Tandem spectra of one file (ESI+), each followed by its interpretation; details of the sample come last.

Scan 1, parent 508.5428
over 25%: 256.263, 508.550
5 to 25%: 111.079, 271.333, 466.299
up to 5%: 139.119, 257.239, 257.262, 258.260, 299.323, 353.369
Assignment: Ion C34H70NO+, likely [M+H]+ of C34H69NO; structure open. A better scan would help confirm this. Confidence 0.70.
Candidates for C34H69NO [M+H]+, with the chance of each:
- N-octadecylhexadecanamide, CCCCCCCCCCCCCCCCCCNC(=O)CCCCCCCCCCCCCCC: 0.27
- N-tetradecylicosanamide, CCCCCCCCCCCCCCCCCCCC(=O)NCCCCCCCCCCCCCC: 0.03
- none of these: 0.70
Fragment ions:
- 508.550 precursor
- 256.263 C16H34NO+
- 111.079 C7H11O+

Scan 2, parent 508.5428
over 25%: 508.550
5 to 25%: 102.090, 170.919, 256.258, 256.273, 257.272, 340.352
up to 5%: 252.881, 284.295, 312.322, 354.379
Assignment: Ion C34H70NO+, likely [M+H]+ of C34H69NO; structure open.

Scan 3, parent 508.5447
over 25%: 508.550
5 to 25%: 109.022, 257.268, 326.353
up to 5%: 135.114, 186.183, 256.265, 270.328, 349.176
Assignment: Tentative composition C34H70NO+.

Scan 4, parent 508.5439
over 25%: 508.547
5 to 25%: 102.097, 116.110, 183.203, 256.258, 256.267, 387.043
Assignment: Tentative composition C34H70NO+. A better scan would help confirm this.

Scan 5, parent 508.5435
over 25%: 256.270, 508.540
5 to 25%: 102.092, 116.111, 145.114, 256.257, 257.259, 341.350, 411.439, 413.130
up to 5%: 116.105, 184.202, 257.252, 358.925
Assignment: Tentative composition C34H70NO+. A better scan would help confirm this.

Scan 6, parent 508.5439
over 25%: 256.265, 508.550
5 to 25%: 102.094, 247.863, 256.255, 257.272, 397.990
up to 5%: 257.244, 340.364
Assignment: Tentative composition C34H70NO+. A better scan would help confirm this.

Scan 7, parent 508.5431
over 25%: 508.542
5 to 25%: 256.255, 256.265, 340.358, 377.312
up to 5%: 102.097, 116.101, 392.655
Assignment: Tentative composition C34H70NO+. A better scan would help confirm this.

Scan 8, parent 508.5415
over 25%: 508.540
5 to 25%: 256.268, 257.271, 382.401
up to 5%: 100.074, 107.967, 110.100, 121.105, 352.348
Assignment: Tentative composition C34H70NO+. A better scan would help confirm this.

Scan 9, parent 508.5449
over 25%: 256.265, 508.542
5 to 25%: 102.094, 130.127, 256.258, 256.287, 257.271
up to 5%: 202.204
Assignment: Tentatively N-octadecylhexadecanamide, CCCCCCCCCCCCCCCCCCNC(=O)CCCCCCCCCCCCCCC or a related isomer (C34H69NO, [M+H]+). Confidence 0.60.
Candidates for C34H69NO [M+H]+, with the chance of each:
- N-octadecylhexadecanamide, CCCCCCCCCCCCCCCCCCNC(=O)CCCCCCCCCCCCCCC: 0.60
- none of these: 0.40
Fragment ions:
- 508.542 precursor
- 256.265 C16H34NO+

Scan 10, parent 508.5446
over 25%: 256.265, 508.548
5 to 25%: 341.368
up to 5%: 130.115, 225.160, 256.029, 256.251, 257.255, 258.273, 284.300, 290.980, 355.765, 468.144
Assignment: Ion C34H70NO+, likely [M+H]+ of C34H69NO; structure open. A better scan would help confirm this. Confidence 0.70.
Candidates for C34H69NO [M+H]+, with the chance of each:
- N-octadecylhexadecanamide, CCCCCCCCCCCCCCCCCCNC(=O)CCCCCCCCCCCCCCC: 0.27
- none of these: 0.73
Fragment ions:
- 508.548 precursor
- 256.265 C16H34NO+

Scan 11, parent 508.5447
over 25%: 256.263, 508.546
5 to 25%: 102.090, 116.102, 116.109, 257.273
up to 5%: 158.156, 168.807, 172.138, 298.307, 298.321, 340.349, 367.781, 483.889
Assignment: Ion C34H70NO+, likely [M+H]+ of C34H69NO; structure open.

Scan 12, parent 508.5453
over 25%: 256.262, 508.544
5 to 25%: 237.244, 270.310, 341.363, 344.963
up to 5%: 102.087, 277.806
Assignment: Tentatively N-octadecylhexadecanamide, CCCCCCCCCCCCCCCCCCNC(=O)CCCCCCCCCCCCCCC or a related isomer (C34H69NO, [M+H]+). Confidence 0.62.
Candidates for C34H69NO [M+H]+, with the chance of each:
- N-octadecylhexadecanamide, CCCCCCCCCCCCCCCCCCNC(=O)CCCCCCCCCCCCCCC: 0.62
- none of these: 0.38
Fragment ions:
- 508.544 precursor
- 256.262 C16H34NO+

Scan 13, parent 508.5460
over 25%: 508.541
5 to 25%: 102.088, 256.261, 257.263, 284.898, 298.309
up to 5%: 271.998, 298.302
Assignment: Tentative composition C34H70NO+.

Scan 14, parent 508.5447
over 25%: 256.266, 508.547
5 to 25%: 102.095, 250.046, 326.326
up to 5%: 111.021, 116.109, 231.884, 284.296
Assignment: Tentative composition C34H70NO+. Confidence 0.55.
Candidates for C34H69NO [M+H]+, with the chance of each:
- N-octadecylhexadecanamide, CCCCCCCCCCCCCCCCCCNC(=O)CCCCCCCCCCCCCCC: 0.40
- none of these: 0.60
Fragment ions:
- 508.547 precursor
- 284.296 C18H38NO+
- 256.266 C16H34NO+

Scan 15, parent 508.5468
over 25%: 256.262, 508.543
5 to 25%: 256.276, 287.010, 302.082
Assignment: Tentative composition C34H70NO+. A better scan would help confirm this. Confidence 0.72.
Candidates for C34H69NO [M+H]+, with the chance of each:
- N-octadecylhexadecanamide, CCCCCCCCCCCCCCCCCCNC(=O)CCCCCCCCCCCCCCC: 0.27
- N-tetradecylicosanamide, CCCCCCCCCCCCCCCCCCCC(=O)NCCCCCCCCCCCCCC: 0.05
- none of these: 0.68
Fragment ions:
- 508.543 precursor
- 256.262 C16H34NO+

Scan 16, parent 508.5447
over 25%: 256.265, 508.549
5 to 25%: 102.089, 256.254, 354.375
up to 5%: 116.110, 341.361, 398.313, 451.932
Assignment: Ion C34H70NO+, likely [M+H]+ of C34H69NO; structure open.

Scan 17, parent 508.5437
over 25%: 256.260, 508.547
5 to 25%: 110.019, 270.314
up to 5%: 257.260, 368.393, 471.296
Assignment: Tentative composition C34H70NO+.

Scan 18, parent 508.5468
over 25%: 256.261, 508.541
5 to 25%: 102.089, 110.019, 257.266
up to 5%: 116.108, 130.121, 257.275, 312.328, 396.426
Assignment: Ion C34H70NO+, likely [M+H]+ of C34H69NO; structure open.

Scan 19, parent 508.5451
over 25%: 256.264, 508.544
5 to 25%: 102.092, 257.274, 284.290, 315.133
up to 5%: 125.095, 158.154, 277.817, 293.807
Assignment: Ion C34H70NO+, likely [M+H]+ of C34H69NO; structure open. Confidence 0.75.
Candidates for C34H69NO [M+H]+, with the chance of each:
- N-octadecylhexadecanamide, CCCCCCCCCCCCCCCCCCNC(=O)CCCCCCCCCCCCCCC: 0.43
- none of these: 0.57
Fragment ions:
- 508.544 precursor
- 256.264 C16H34NO+
- 158.154 C9H20NO+
- 125.095 C8H13O+
- 102.092 C5H12NO+

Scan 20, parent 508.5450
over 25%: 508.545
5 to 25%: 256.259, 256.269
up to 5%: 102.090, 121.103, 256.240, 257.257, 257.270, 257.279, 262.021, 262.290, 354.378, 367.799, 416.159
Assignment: Tentative composition C34H70NO+. A better scan would help confirm this.

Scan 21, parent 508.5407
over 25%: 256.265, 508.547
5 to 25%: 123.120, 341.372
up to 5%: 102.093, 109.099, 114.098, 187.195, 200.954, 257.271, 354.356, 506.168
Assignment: Ion C34H70NO+, likely [M+H]+ of C34H69NO; structure open. A better scan would help confirm this. Confidence 0.70.
Candidates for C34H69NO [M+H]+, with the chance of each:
- N-octadecylhexadecanamide, CCCCCCCCCCCCCCCCCCNC(=O)CCCCCCCCCCCCCCC: 0.27
- none of these: 0.73
Fragment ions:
- 508.547 precursor
- 256.265 C16H34NO+
- 102.093 C5H12NO+

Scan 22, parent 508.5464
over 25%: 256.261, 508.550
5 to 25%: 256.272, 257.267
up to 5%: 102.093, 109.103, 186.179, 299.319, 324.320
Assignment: Tentative composition C34H70NO+. A better scan would help confirm this.

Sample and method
Mass spectrometer: Xevo G2 Q-Tof
Study design: Lichen extracts from a national lichen research collection were profiled by LC-MS/MS with data-dependent acquisition.
Sample: method: positive ion mode, Xevo G2 Q-Tof, data-dependent acquisition; run type: blank
Title: Massive - KoLRI lichen extract (DDA / negative ion mode)
